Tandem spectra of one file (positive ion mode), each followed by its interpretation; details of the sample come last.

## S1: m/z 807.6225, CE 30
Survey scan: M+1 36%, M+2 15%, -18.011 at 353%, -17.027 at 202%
184.0732 (100) (C5H15NO4P+), 223.0087 (4), 226.8003 (4), 275.0729 (4), 591.5708 (6) (C39H75O3+)
Annotation: Probably PS O-37:1, C43H84NO9P, as [M+NH4]+. (p = 0.72). Observed at 15.0 min.

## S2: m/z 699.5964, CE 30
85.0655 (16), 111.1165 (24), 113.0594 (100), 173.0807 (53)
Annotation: Ion formula probably C41H80NO7+. What was isolated is the M+1 isotope of that ion. (p = 0.59). Observed at 15.0 min.

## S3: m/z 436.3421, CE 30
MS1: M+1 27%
65.1541 (12), 76.1763 (13), 149.0234 (100) (C8H5O3+), 154.3162 (14), 167.0336 (26) (C8H7O4+), 291.5036 (14), 346.8214 (14)
Annotation: Composition C26H46NO4+; not identified further. Likely class: Benzene and substituted derivatives. (p = 0.94). Observed at 15.0 min.
Structure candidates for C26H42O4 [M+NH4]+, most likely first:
Dinonyl phthalate, CCCCCCCCCOC(=O)c1ccccc1C(=O)OCCCCCCCCC 18%
2-octadecoxycarbonylbenzoic acid, CCCCCCCCCCCCCCCCCCOC(=O)c1ccccc1C(=O)O 6%
bis(2-ethylheptyl) benzene-1,2-dicarboxylate, CCCCCC(CC)COC(=O)c1ccccc1C(=O)OCC(CC)CCCCC 4%
Octyl decyl phthalate, CCCCCCCCCCOC(=O)c1ccccc1C(=O)OCCCCCCCC 4%
something else 68%

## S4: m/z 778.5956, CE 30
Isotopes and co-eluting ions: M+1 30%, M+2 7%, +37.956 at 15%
95.0851 (3), 184.0730 (35) (C5H15NO4P+), 185.0765 (4), 339.2890 (100) (C21H39O3+), 340.2947 (4)
Annotation: Probably PS O-36:0, C42H84NO9P, as [M+H]+. (p = 0.76). Observed at 15.0 min.

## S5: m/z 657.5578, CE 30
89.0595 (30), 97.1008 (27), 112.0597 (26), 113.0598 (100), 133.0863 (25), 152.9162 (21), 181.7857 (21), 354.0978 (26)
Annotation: By mass alone: 113.0598 C6H9O2+, 97.1008 C7H13+, 89.0595 C4H9O2+. Commonly read as 89.0595 (polyethylene glycol unit), though other structures fit. The spectrum may be mixed. Observed at 15.0 min.

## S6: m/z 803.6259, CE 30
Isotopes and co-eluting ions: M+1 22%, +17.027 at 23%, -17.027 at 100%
167.0924 (15), 184.0733 (100) (C5H15NO4P+), 426.9679 (15)
Annotation: Probably PC 36:2, C44H84NO8P, as [M+NH4]+. (p = 0.72). Observed at 15.0 min.

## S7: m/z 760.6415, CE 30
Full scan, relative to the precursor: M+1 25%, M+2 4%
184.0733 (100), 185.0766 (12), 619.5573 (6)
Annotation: [M+H]+ of SM 38:1;O2, C43H87N2O6P. What was isolated is the M+1 isotope of that ion. (p = 0.93). Observed at 15.0 min.

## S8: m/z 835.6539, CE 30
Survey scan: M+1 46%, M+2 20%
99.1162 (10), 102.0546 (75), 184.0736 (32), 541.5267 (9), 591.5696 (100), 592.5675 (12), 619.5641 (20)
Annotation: By mass alone: 102.0546 C4H8NO2+, 99.1162 C7H15+. Observed at 15.0 min.

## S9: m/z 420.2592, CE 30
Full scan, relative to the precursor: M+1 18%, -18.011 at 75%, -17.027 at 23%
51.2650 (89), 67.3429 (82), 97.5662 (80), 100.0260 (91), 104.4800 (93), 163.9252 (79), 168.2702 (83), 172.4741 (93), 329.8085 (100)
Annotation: Ion formula probably C20H38NO8+. A better scan would help confirm this. Much of the strong signal is not assigned to this ion. Observed at 15.0 min.

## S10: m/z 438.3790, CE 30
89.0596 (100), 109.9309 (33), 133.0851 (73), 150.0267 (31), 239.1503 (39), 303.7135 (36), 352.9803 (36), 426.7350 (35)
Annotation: Ion formula probably C23H52NO6+. A better scan would help confirm this. The spectrum may be mixed. Observed at 15.0 min.

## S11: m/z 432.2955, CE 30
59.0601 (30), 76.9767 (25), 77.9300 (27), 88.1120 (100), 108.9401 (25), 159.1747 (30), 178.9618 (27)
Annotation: Ion formula probably C22H42NO7+. A better scan would help confirm this. Much of the strong signal is not assigned to this ion. The spectrum may be mixed. Observed at 15.0 min.

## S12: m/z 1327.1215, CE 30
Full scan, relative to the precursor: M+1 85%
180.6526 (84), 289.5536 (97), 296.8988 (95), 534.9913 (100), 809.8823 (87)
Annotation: Composition C78H152NO14+; not identified further. This ion alone may not settle the call. Much of the strong signal is not assigned to this ion. Observed at 15.0 min.

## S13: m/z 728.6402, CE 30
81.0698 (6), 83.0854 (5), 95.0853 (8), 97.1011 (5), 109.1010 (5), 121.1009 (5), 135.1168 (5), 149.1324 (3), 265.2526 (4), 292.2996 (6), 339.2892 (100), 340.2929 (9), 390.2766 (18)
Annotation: Candidate ion formulas, none certain: C43H86NO7+ (88% of fragment height). Under C43H86NO7+: peaks explained: 339.2892 C21H39O3+, 292.2996 C20H38N+, 135.1168 C10H15+, 121.1009 C9H13+, 109.1010 C8H13+, 97.1011 C7H13+, 95.0853 C7H11+, 83.0854 C6H11+, 81.0698 C6H9+. The spectrum may be mixed. Observed at 15.0 min.

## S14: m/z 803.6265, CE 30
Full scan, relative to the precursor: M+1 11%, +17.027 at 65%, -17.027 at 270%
86.0967 (3), 97.0956 (3), 125.0000 (4), 184.0524 (6), 184.0732 (100) (C5H15NO4P+), 185.0769 (35), 186.0774 (23), 691.4243 (3)
Annotation: Ion formula probably C44H88N2O8P+. Observed at 15.0 min.

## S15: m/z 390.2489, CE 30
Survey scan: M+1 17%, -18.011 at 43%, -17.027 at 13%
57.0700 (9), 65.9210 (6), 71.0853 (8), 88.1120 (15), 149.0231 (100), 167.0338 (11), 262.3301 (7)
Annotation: By mass alone: 88.1120 C5H14N+, 71.0853 C5H11+, 57.0700 C4H9+. Observed at 15.0 min.

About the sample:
Source: Caenorhabditis elegans
Instrument: Thermo Orbitrap ID-X Tribrid
Material: whole worms (day 1 adults)
Method: positive mode lipidomics, C18
Genotype: wild type
Time: day 1 adult
Medium: NGM plates with OP50, 51 mM NaCl
Run details: sample source: C.Elegans tissue
Study: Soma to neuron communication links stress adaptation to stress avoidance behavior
